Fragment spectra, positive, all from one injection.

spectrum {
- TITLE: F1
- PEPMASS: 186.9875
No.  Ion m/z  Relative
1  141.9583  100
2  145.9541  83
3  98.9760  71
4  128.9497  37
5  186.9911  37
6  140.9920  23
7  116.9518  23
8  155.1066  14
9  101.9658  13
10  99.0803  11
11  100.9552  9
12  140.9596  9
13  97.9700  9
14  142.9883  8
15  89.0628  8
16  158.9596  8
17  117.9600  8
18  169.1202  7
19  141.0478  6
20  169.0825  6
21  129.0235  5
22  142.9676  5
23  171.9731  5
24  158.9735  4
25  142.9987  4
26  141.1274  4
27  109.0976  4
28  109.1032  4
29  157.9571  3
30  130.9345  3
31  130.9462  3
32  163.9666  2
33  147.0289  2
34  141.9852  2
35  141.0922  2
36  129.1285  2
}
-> Likely inorganic or metal-containing ion. RT = 22.8 min

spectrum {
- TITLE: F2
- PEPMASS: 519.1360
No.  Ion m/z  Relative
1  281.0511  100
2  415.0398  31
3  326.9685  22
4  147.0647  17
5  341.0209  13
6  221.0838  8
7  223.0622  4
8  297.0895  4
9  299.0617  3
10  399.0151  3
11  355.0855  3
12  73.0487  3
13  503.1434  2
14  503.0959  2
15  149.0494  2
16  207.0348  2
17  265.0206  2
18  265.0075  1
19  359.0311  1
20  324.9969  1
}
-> Likely siloxane background ion. RT = 22.8 min

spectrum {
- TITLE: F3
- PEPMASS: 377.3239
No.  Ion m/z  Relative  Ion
1  195.1242  100  C8H19O5+
2  133.0843  27
3  89.0617  22
4  324.0226  19
5  297.2514  18
6  361.0796  16
7  215.0658  13
8  151.0991  9  C6H15O4+
9  323.2576  8
10  319.1890  8
11  177.1142  8
12  71.0880  8
13  243.2332  7  C15H31O2+
14  297.2324  6
15  245.1590  5
16  107.0710  3
17  359.2642  3
18  85.1023  2
}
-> Tentative composition C21H45O5+. Another ion of the same compound would help confirm this. RT = 22.9 min

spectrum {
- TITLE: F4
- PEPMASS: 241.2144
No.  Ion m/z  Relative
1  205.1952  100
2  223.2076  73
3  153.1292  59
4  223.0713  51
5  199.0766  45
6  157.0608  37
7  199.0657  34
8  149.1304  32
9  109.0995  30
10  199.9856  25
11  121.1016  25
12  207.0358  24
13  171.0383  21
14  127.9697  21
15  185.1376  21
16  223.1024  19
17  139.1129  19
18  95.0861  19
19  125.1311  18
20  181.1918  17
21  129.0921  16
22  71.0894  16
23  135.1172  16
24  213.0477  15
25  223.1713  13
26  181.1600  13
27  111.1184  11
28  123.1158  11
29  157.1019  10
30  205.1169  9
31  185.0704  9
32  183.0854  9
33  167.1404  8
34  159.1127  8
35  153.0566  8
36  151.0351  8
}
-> Tentative composition C15H29O2+. RT = 23.0 min

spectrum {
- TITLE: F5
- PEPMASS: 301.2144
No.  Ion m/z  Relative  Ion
1  173.1331  100  C13H17+
2  255.2096  68  C19H27+
3  301.2142  50  C20H29O2+ precursor
4  133.1003  27  C10H13+
5  285.0530  11
6  185.1320  11  C14H17+
7  159.1176  11  C12H15+
8  283.2060  10  C20H27O+
9  213.1629  9  C16H21+
10  131.0845  7  C10H11+
11  147.1166  7  C11H15+
12  213.1052  4
13  283.0426  4
14  213.2225  4
15  240.2305  4
16  109.1019  3
17  265.1960  3
18  243.2301  3
19  233.7757  3
20  199.1446  3
}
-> [M+H]+ of C20H28O2; probably dehydroabietic acid, CC(C)c1ccc2c(c1)CCC1C(C)(C(=O)O)CCCC21C or a near isomer. Likely class: Prenol lipids. RT = 23.1 min.
Possible structures for C20H28O2 [M+H]+ (probability): dehydroabietic acid, CC(C)c1ccc2c(c1)CCC1C(C)(C(=O)O)CCCC21C (0.45) | CCc1c(C)ccc2c1CCC1C(C)(C(=O)O)CCCC21C (0.04) | not listed (0.51)

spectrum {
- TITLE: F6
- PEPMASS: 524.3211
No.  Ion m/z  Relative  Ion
1  123.1172  100  C9H15+
2  310.2014  61  C17H28NO4+
3  255.1603  51  C14H23O4+
4  270.1718  47  C14H24NO4+
5  138.1262  30
6  195.1388  23  C12H19O2+
7  56.0524  15
8  392.2745  13
9  133.0481  13
10  81.0696  9  C6H9+
11  157.1214  9  C9H17O2+
12  424.1570  7
13  524.3224  7  C28H46NO8+ precursor
14  427.1908  7
15  425.1356  5
16  115.0406  5  C5H7O3+
17  379.1489  5
18  349.1588  4
19  437.2356  4
20  425.1819  4
21  455.2152  3
22  237.1501  3
23  385.2913  3
24  409.1815  3
25  283.0490  3
26  252.1620  3
27  437.2051  3
28  425.1732  2
29  58.0661  2
30  385.3076  2
31  384.1224  2
32  213.1285  2
33  409.2029  2
34  269.1726  2
35  57.0699  2
36  121.0995  2
}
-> Tentative composition C28H46NO8+. RT = 23.1 min

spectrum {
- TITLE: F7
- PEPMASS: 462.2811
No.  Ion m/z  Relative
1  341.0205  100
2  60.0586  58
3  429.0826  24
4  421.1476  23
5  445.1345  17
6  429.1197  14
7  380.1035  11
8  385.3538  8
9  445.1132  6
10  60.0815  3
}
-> Likely siloxane background ion. A better scan would help confirm this. RT = 23.3 min

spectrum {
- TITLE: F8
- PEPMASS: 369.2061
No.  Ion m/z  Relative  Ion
1  119.0863  100  C9H11+
2  369.2105  31  C23H29O4+ precursor
3  135.0812  6  C9H11O+
4  301.1393  3
5  133.0639  3
6  269.1306  3
7  281.0464  2
8  147.0630  1
9  120.9867  1
}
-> Tentative composition C23H29O4+. RT = 23.4 min.
Possible structures for C23H28O4 [M+H]+ (probability): Cc1cc(C)cc(C2OCC3(CO2)COC(c2cc(C)cc(C)c2)OC3)c1 (0.06) | Cc1ccc(C2OCC3(CO2)COC(c2ccc(C)cc2C)OC3)c(C)c1 (0.03) | Cc1ccc(C)c(C2OCC3(CO2)COC(c2cc(C)ccc2C)OC3)c1 (0.03) | Cc1ccc(C2OCC3(CO2)COC(c2ccc(C)c(C)c2)OC3)cc1C (in silico) (0.03) | not listed (0.85)

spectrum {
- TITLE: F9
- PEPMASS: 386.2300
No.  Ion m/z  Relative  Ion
1  369.2102  100  C23H29O4+
2  119.0855  92  C9H11+
3  135.0808  13  C9H11O+
4  235.1333  11  C14H19O3+
5  282.0616  10
6  344.1756  9
7  282.0463  8
8  351.3026  7
9  207.0345  6
10  208.0340  6
11  170.0928  6
12  296.1064  5
13  107.0859  4  C8H11+
14  101.0596  4  C5H9O2+
15  340.2531  4
16  386.2293  4
17  221.0870  3
18  222.0822  3
19  249.1183  3
20  71.0533  3
21  281.0484  3
22  330.1573  3
23  295.1870  2
24  274.0917  2
25  60.0571  2
26  148.0695  2
27  213.0627  2
28  365.2393  2
29  340.2296  2
30  189.1249  2
31  83.0514  2
32  281.1426  2
33  59.0520  2
34  233.7711  2
35  232.1732  2
36  57.0341  2
}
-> Tentative composition C23H32NO4+. Another ion of the same compound would help confirm this. RT = 23.4 min

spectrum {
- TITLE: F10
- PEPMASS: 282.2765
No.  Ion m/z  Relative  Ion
1  282.2802  100  C18H36NO+ precursor
2  265.2563  18  C18H33O+
3  247.2393  14
4  135.1164  5  C10H15+
5  97.1025  2  C7H13+
6  153.1279  2  C10H17O+
7  177.1624  2
8  163.1481  2
9  184.1721  2  C11H22NO+
10  139.1128  2  C9H15O+
11  170.1586  2
12  149.1305  2
13  205.1956  2  C15H25+
14  83.0881  2
15  198.1871  2  C12H24NO+
16  95.0851  1  C7H11+
17  142.1202  1
18  114.0927  1  C6H12NO+
19  123.1148  1
20  137.1328  1  C10H17+
21  266.0165  1
22  212.2034  1  C13H26NO+
23  100.0760  1  C5H10NO+
24  121.1028  1  C9H13+
25  241.0643  1
26  85.1015  1  C6H13+
27  128.1128  1
28  125.0933  1
29  266.0363  1
30  107.0945  1
31  69.0718  1  C5H9+
32  57.0712  1  C4H9+
33  128.1036  1
34  224.0677  1
35  156.1379  1  C9H18NO+
36  109.1035  1  C8H13+
}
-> Likely the lipid FA 18:1 amide (C18H35NO, [M+H]+). RT = 23.6 min

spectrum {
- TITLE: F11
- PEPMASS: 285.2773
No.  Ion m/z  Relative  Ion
1  257.2489  100  C16H33O2+
2  285.2796  52  C18H37O2+ precursor
3  267.2410  6
4  239.2344  5
5  159.1364  5
6  71.0876  4  C5H11+
7  145.1288  4
8  57.0720  4
9  163.1549  3
10  239.1671  3
11  97.0986  3
12  267.1432  3
13  109.1024  3
14  153.1234  3
15  243.8964  2
16  85.1043  2
17  215.1055  2
18  197.1865  2
19  229.2151  2
20  267.2077  2
21  177.1601  2
22  89.0607  2
23  227.1479  2
24  267.1908  2
25  250.1952  2
26  249.2231  2
27  229.1553  2
28  83.0852  2
29  211.0453  2
30  209.1966  2
31  103.0784  1
32  267.2647  1
33  249.1775  1
34  135.1163  1
35  227.0979  1
36  227.2383  1
}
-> [M+H]+ of C18H36O2; probably ethyl hexadecanoate, CCCCCCCCCCCCCCCC(=O)OCC or a near isomer. A better scan would help confirm this. RT = 24.3 min.
Possible structures for C18H36O2 [M+H]+ (probability): ethyl hexadecanoate, CCCCCCCCCCCCCCCC(=O)OCC (0.42) | not listed (0.58)

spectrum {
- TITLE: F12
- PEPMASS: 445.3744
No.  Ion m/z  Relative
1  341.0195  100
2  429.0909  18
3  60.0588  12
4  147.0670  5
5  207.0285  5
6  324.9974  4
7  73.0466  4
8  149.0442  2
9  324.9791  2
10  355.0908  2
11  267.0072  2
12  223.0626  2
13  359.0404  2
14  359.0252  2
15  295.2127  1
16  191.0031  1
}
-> Likely siloxane background ion. RT = 24.5 min

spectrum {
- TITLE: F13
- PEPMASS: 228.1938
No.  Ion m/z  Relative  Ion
1  228.1960  100  C13H26NO2+ precursor
2  193.1611  41  C13H21O+
3  175.1487  38  C13H19+
4  211.1716  30  C13H23O2+
5  187.0276  10
6  210.1549  7
7  147.1167  7  C11H15+
8  95.0861  7  C7H11+
9  183.0718  6
10  109.0991  5
11  135.1188  5  C10H15+
12  151.1452  5
13  133.0990  5
14  186.9942  5
15  128.9494  5
16  142.9964  4
17  154.1315  4
18  98.9782  4
19  83.0845  4  C6H11+
20  151.1113  4  C10H15O+
21  183.0865  3
22  155.1062  3  C9H15O2+
23  97.1037  3
24  136.1188  3
25  170.0968  3
26  149.1308  3
27  140.9901  3
28  145.9552  3
29  141.9567  3
30  210.1665  2
31  155.0445  2
32  97.0660  2  C6H9O+
33  199.1407  2
34  150.1328  2
35  143.0137  2
36  210.1962  2
}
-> Tentative composition C13H26NO2+. A better scan would help confirm this. RT = 24.5 min

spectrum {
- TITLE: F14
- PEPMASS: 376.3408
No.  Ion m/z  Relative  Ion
1  341.3057  100  C21H41O3+
2  267.2690  26  C18H35O+
3  323.0160  9
4  285.2772  8  C18H37O2+
5  359.3090  4
6  359.3317  4
7  360.0726  3
8  360.0587  2
9  137.1327  2
10  123.1138  2
11  271.9968  1
12  95.0880  1
}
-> Ion C21H46NO4+, likely [M+NH4]+ of C21H42O4; structure open. RT = 24.5 min

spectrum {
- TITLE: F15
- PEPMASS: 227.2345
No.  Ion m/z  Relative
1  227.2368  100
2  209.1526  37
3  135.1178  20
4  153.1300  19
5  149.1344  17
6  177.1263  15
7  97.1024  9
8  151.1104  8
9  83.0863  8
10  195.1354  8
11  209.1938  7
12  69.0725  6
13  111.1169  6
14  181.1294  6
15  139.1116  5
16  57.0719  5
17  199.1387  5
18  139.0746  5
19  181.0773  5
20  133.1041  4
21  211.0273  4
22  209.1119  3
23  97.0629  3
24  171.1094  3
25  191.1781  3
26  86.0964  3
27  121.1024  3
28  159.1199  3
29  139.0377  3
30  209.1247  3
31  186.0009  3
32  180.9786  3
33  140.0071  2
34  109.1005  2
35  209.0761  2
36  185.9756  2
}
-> Ion C15H31O+, likely [M+H]+ of C15H30O; structure open. RT = 25.0 min

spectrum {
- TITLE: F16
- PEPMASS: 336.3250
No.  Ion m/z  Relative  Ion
1  319.3016  100  C22H39O+
2  336.3292  77  C22H42NO+ precursor
3  301.2920  31  C22H37+
4  295.1840  7
5  137.1343  6  C10H17+
6  170.1572  6
7  123.1157  5  C9H15+
8  219.2093  5  C16H27+
9  95.0874  4  C7H11+
10  235.2026  4
11  135.1173  4
12  179.1871  4
13  226.2175  4
14  254.2542  4
15  205.1962  3
16  151.1505  3
17  249.2238  3
18  109.0991  3
19  212.2171  3
20  156.1404  3
21  121.1017  3
22  240.2348  3
23  221.2241  3
24  295.2042  3
25  111.1160  2
26  320.2055  2
27  212.1973  2
28  295.2165  2
29  238.2092  2
30  149.1291  2
31  83.0899  2
32  142.1307  2
33  193.1949  2
34  290.1545  2
35  128.1061  2
36  114.0977  2
}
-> Ion formula C22H42NO+; adduct and structure open. A better scan would help confirm this. RT = 25.1 min

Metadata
Mass spectrometer: TripleTOF 5600
Study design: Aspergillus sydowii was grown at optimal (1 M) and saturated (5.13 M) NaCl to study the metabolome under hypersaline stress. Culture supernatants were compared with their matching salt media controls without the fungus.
Material: culture medium
Treatment: 1 M NaCl (optimal)
Method: TripleTOF 5600+ positive, Phenyl-Hexyl nanoLC
Run type: medium control
Dataset: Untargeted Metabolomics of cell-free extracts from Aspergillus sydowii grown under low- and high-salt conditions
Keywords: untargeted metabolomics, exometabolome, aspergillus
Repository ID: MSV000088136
